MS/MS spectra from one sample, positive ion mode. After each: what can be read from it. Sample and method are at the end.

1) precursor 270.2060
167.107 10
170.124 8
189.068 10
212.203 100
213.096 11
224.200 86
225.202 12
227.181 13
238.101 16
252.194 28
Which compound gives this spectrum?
Likely formula C15H27NO3 ([M+H]+, ion C15H28NO3+). Much of the strong signal is not assigned to this ion. Retention time: 279 s.

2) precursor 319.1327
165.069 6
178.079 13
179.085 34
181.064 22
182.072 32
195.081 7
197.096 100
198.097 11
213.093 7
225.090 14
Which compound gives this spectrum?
Likely formula C21H18O3 ([M+H]+, ion C21H19O3+). Retention time: 279 s.
Possible structures for C21H18O3 [M+H]+ (probability): [4-[1-(4-hydroxyphenyl)-1-phenylethyl]phenyl] formate, CC(c1ccccc1)(c1ccc(O)cc1)c1ccc(OC=O)cc1 11%; other 89%

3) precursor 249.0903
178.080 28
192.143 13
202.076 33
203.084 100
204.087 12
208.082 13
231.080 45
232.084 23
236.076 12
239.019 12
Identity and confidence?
Likely formula C17H12O2 ([M+H]+, ion C17H13O2+). Retention time: 282 s.

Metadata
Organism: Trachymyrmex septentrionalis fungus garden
MS platform: maXis
Extract: dichloromethane/methanol
Material: fungus garden
Method: C18 reversed phase, ESI, maXis Q-TOF
Dataset: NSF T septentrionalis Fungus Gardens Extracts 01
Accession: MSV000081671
